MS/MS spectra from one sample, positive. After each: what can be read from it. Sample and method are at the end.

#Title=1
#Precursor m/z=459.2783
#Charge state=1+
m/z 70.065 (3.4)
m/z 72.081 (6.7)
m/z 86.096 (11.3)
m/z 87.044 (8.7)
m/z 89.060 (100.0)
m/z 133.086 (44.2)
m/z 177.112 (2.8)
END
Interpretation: Low-mass fragments fit 133.086 C6H13O3+, 89.060 C4H9O2+, 87.044 C4H7O2+, 86.096 C5H12N+, 72.081 C4H10N+. Possible markers: 133.086 (polyethylene glycol unit), 89.060 (polyethylene glycol unit). No formula scored well. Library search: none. Retention time: 3.2 min.

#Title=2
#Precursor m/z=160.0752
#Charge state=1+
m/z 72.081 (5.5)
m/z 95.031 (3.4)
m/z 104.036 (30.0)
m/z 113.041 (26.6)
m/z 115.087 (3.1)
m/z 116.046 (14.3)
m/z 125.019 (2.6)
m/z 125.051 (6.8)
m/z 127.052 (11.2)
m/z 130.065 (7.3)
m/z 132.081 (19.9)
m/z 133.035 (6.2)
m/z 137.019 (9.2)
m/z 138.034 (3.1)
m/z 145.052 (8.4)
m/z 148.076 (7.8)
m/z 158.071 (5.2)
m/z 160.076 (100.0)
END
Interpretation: Ion formula C10H10NO+; adduct and structure open. Another ion of the same compound would help confirm this. Retention time: 4.1 min.

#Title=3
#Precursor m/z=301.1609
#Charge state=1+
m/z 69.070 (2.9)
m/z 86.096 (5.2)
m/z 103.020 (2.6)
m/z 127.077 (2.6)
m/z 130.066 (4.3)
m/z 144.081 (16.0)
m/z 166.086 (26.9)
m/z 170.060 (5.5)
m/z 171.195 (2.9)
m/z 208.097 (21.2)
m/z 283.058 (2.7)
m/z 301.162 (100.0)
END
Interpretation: Low-mass fragments fit 86.096 C5H12N+, 69.070 C5H9+. Possible markers: 86.096 (leucine or isoleucine immonium). No formula scored well. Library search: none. Retention time: 3.5 min.

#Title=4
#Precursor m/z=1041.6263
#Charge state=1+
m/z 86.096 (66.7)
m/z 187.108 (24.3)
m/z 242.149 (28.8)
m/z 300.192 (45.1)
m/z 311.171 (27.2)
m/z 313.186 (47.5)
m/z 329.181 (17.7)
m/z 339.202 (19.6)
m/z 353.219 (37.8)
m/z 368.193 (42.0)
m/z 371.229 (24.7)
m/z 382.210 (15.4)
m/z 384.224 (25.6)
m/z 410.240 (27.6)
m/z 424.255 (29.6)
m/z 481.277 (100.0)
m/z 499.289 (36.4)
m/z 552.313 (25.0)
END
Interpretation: Low-mass fragments fit 86.096 C5H12N+. Possible markers: 86.096 (leucine or isoleucine immonium). No formula scored well. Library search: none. Retention time: 3.9 min.

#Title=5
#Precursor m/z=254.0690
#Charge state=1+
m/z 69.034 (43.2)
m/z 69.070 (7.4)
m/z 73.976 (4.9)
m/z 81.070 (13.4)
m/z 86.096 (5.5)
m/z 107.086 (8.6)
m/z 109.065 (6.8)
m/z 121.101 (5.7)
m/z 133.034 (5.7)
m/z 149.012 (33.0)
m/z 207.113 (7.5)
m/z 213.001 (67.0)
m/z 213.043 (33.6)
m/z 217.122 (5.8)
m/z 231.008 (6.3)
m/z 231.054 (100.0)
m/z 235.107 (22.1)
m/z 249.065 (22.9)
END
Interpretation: Low-mass fragments fit 121.101 C9H13+, 109.065 C7H9O+, 107.086 C8H11+, 86.096 C5H12N+, 81.070 C6H9+, 69.070 C5H9+, 69.034 C4H5O+. No formula scored well. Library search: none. Retention time: 3.5 min.

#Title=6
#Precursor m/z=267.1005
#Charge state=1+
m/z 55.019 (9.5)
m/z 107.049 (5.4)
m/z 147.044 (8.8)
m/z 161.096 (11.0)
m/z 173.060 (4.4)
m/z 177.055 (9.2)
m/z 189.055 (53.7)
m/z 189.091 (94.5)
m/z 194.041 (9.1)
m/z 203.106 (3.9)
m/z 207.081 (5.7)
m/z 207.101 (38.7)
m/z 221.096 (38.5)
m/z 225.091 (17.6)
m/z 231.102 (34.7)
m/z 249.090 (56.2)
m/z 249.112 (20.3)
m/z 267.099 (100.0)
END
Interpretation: Losses from the precursor: C2H2O to 225.091, CH2O2 to 221.096, C6H6 to 189.055. Low-mass fragments fit 107.049 C7H7O+. No formula scored well. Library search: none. Retention time: 3.9 min.

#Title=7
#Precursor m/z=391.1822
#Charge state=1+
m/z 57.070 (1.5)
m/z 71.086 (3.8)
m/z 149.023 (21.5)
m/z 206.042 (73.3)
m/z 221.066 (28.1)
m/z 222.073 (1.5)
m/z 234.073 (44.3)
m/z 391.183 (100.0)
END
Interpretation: Low-mass fragments fit 71.086 C5H11+. Formula candidates: C18H28N2NaO6+, score 0.25. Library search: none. Retention time: 4.1 min.

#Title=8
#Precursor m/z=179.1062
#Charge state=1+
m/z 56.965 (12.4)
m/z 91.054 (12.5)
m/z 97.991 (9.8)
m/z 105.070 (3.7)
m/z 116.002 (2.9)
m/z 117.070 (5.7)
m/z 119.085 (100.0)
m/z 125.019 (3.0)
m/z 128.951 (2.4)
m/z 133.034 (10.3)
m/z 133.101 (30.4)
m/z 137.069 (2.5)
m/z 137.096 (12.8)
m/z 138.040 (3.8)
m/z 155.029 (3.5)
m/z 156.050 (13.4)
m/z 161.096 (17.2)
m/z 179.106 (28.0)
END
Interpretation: C11H15O2+; most likely C11H14O2 as [M+H]+. No structure assigned. Retention time: 3.4 min.
Annotated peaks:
91.054: C7H7+ (C4H8O2 lost)
117.070: C9H9+ (C2H6O2 lost)
119.085: C9H11+ (C2H4O2 lost)
133.101: C10H13+ (CH2O2 lost)
137.096: C9H13O+ (C2H2O lost)
161.096: C11H13O+ (H2O lost)
179.106: precursor

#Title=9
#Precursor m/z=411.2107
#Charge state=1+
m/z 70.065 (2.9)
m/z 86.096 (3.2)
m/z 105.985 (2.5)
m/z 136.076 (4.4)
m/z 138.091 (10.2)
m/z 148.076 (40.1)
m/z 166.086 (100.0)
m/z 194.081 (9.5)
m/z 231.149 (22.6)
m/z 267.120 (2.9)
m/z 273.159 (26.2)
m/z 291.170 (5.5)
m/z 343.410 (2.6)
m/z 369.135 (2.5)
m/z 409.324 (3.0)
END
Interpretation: Losses from the precursor: C6H12O6 to 231.149. Formula candidates: C20H31N2O7+, score 0.52. Under C20H31N2O7+: assigned ions: 291.170 C16H23N2O3+, 231.149 C14H19N2O+, 194.081 C10H12NO3+, 166.086 C9H12NO2+, 148.076 C9H10NO+, 138.091 C8H12NO+, 136.076 C8H10NO+. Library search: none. Retention time: 3.6 min.

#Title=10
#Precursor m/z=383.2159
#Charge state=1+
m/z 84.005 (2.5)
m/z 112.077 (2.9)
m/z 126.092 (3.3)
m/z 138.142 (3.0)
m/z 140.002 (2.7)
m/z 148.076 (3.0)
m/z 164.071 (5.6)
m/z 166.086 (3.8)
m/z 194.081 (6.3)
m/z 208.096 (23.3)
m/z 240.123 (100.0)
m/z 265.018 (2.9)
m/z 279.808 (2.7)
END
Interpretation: Ion formula probably C19H31N2O6+. Retention time: 4.2 min.
Annotated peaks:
164.071: C9H10NO2+
194.081: C10H12NO3+
240.123: C12H18NO4+

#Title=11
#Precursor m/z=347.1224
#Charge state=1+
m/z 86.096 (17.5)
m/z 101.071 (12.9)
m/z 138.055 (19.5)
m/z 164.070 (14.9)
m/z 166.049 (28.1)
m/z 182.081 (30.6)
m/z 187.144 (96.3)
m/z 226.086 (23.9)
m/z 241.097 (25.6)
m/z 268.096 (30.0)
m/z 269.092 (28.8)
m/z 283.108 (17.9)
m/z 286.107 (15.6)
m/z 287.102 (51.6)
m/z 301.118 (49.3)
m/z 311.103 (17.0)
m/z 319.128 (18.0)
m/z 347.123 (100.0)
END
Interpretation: Ion formula probably C17H19N2O6+. Retention time: 3.2 min.
Annotated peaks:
86.096: C5H12N+
101.071: C4H9N2O+
138.055: C7H8NO2+
164.070: C9H10NO2+
166.049: C8H8NO3+
182.081: C9H12NO3+
226.086: C14H12NO2+
241.097: C14H13N2O2+
268.096: C16H14NO3+ (CH5NO3 lost)
269.092: C15H13N2O3+ (C2H6O3 lost)
283.108: C16H15N2O3+ (CH2O2 + H2O lost)
286.107: C16H16NO4+ (CH3NO2 lost)
287.102: C15H15N2O4+ (C2H4O2 lost)
301.118: C16H17N2O4+ (CH2O2 lost)
311.103: C17H15N2O4+ (2 H2O lost)
319.128: C16H19N2O5+ (CO lost)
347.123: precursor

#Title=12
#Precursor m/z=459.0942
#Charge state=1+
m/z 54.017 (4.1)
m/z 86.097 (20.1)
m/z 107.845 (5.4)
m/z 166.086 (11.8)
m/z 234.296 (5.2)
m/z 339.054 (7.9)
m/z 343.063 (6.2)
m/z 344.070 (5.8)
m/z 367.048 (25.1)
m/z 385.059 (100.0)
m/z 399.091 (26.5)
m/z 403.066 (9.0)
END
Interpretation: Low-mass fragments fit 166.086 C9H12NO2+, 86.097 C5H12N+. Possible markers: 86.097 (leucine or isoleucine immonium). No formula scored well. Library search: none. Retention time: 3.7 min.

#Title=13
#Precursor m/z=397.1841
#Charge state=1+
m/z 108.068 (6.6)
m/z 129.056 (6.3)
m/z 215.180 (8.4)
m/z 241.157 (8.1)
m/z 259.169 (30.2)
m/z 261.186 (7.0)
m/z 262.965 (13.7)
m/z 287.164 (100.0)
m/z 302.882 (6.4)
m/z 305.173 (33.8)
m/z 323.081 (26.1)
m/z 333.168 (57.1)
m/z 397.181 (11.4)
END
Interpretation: C20H29O8+; most likely C20H28O8 as [M+H]+. No structure assigned. Retention time: 3.8 min.

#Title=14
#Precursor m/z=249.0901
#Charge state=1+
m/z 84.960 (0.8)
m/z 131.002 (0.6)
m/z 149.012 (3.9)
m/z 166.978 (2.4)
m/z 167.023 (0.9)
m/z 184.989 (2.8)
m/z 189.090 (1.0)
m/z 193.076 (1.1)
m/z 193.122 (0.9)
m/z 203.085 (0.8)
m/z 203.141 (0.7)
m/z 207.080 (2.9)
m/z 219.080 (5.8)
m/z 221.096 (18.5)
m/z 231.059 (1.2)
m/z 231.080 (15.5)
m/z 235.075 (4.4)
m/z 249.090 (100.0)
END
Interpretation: Ion formula probably C17H13O2+. Retention time: 3.9 min.
Annotated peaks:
203.085: C16H11+ (CH2O2 lost)
207.080: C15H11O+ (C2H2O lost)
219.080: C16H11O+ (CH2O lost)
221.096: C16H13O+ (CO lost)
231.080: C17H11O+ (H2O lost)
235.075: C16H11O2+ (CH2 lost)
249.090: precursor

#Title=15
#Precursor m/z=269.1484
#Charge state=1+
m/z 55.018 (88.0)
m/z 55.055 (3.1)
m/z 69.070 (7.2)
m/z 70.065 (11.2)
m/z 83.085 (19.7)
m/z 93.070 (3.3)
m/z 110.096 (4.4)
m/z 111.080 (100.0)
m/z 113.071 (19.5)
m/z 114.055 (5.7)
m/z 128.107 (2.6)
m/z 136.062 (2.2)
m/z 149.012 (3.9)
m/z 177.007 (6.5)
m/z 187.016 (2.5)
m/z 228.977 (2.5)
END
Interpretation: Ion formula probably C13H21N2O4+. Retention time: 3.8 min.
Annotated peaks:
55.018: C3H3O+
69.070: C5H9+
70.065: C4H8N+
83.085: C6H11+
110.096: C7H12N+
111.080: C7H11O+
113.071: C5H9N2O+
114.055: C5H8NO2+

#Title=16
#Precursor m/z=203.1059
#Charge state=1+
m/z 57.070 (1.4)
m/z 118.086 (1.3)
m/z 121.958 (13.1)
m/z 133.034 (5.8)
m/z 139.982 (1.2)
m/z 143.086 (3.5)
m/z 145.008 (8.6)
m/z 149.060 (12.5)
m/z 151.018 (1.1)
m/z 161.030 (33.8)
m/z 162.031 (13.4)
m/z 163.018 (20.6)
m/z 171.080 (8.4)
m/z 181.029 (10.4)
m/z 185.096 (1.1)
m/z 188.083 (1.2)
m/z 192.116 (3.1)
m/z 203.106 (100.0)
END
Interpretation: Ion formula C13H15O2+; adduct and structure open. Another ion of the same compound would help confirm this. Retention time: 4.3 min.

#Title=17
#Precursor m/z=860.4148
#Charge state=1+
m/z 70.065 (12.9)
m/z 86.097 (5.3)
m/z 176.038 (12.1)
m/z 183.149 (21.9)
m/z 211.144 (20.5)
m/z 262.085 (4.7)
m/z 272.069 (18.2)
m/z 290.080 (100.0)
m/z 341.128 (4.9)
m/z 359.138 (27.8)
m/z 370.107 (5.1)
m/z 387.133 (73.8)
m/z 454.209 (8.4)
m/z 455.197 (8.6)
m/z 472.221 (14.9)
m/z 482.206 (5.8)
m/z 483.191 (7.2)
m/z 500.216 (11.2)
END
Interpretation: Low-mass fragments fit 86.097 C5H12N+, 70.065 C4H8N+. No formula scored well. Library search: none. Retention time: 3.5 min.

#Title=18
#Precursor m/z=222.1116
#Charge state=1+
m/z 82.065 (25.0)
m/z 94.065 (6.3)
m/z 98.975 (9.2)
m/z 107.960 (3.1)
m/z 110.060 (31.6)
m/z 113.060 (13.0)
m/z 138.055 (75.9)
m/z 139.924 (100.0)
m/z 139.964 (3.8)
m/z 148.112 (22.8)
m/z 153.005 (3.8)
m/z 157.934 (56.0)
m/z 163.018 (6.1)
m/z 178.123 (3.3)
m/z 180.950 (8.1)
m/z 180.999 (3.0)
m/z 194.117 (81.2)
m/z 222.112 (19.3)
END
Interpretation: Ion formula C12H16NO3+; adduct and structure open. Retention time: 4.3 min.
Annotated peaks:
82.065: C5H8N+
94.065: C6H8N+
110.060: C6H8NO+
113.060: C6H9O2+
138.055: C7H8NO2+ (C5H8O lost)
148.112: C10H14N+ (C2H2O3 lost)
194.117: C11H16NO2+ (CO lost)
222.112: precursor

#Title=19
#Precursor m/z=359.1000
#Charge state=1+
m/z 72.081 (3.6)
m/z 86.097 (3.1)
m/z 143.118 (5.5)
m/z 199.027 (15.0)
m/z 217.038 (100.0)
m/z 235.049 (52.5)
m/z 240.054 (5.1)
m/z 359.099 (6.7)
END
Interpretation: Low-mass fragments fit 143.118 C7H15N2O+. Formula candidates: C13H19N4O6S+, score 0.11. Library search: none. Retention time: 3.0 min.

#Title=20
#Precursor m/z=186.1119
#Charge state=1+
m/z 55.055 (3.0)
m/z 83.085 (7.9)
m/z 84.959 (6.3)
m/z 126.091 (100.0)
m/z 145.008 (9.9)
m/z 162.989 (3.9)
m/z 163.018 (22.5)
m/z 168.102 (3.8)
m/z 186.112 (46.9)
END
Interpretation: C9H16NO3+; most likely C9H15NO3 as [M+H]+. No structure assigned. This scan alone may not settle the call. Retention time: 3.5 min.
Annotated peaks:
83.085: C6H11+
126.091: C7H12NO+ (C2H4O2 lost)
186.112: precursor

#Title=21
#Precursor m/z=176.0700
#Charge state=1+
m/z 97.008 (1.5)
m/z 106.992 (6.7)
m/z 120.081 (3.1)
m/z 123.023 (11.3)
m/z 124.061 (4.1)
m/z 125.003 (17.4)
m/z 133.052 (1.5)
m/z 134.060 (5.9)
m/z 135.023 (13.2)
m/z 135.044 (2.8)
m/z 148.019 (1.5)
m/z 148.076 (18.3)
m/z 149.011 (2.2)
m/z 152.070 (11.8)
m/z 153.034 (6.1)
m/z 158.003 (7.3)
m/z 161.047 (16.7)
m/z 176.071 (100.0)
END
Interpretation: Ion formula C10H10NO2+; adduct and structure open. Retention time: 4.3 min.

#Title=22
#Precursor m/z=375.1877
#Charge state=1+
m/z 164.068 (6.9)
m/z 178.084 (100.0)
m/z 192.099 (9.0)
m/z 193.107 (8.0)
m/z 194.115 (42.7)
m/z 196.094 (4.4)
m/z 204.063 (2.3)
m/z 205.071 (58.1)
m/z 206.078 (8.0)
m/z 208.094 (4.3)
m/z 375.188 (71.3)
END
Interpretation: Ion formula probably C18H28N2NaO5+. Retention time: 3.9 min.
Annotated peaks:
164.068: C7H11NNaO2+
178.084: C8H13NNaO2+
192.099: C9H15NNaO2+
193.107: C8H17O5+
194.115: C9H17NNaO2+
196.094: C8H15NNaO3+
205.071: C9H12NNaO3+•
206.078: C9H13NNaO3+
208.094: C9H15NNaO3+
375.188: precursor

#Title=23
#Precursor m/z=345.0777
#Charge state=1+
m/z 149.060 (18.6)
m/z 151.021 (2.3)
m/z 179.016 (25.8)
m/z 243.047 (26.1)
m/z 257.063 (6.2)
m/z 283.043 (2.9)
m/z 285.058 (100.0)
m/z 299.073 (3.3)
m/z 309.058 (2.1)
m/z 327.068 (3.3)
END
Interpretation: Ion formula probably C18H17O5S+. This scan alone may not settle the call. Retention time: 4.2 min.
Annotated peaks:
149.060: C9H9O2+
179.016: C9H7O2S+
243.047: C14H11O2S+
257.063: C15H13O2S+ (C3H4O3 lost)
285.058: C16H13O3S+ (C2H4O2 lost)

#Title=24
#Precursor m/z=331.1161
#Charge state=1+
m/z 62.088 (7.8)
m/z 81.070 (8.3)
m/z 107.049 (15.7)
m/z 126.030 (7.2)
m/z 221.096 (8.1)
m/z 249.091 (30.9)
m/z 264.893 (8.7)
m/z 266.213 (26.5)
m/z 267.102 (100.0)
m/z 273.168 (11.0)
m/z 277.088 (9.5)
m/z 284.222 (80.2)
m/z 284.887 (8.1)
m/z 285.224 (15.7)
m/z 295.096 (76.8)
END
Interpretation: C18H19O6+; most likely C18H18O6 as [M+H]+. No structure assigned. Retention time: 3.9 min.
Possible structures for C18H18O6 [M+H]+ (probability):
O=C(O)C(Cc1cccc(O)c1)C(Cc1cccc(O)c1)C(=O)O (in silico): 6%
2,2-bis[(2-hydroxyphenyl)methyl]butanedioic acid, O=C(O)CC(Cc1ccccc1O)(Cc1ccccc1O)C(=O)O: 5%
2,2-bis(2-hydroxyphenyl)hexanedioic acid, O=C(O)CCCC(C(=O)O)(c1ccccc1O)c1ccccc1O: 3%
other: 86%
Annotated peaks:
81.070: C6H9+
107.049: C7H7O+
221.096: C16H13O+
249.091: C17H13O2+ (CH6O4 lost)
267.102: C17H15O3+ (CH2O2 + H2O lost)
295.096: C18H15O4+ (2 H2O lost)

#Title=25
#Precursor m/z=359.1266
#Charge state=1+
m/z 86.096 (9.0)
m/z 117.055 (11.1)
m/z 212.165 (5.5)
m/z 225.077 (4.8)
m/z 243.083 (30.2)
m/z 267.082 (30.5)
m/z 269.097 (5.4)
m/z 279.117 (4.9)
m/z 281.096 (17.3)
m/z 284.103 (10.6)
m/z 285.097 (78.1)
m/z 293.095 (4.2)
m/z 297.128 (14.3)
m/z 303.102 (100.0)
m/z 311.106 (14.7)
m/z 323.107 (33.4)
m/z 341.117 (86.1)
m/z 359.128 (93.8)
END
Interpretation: Losses from the precursor: H2O to 341.117, 2 H2O to 323.107. Low-mass fragments fit 117.055 C5H9O3+, 86.096 C5H12N+. No formula scored well. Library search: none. Retention time: 3.5 min.

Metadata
Species: Pan troglodytes
Acquired on: Q Exactive
Extract: 50% methanol
Method: LC-MS/MS, Q Exactive, DDA
Material: feces
Study: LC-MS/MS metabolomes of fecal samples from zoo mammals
Tags: Feces
MassIVE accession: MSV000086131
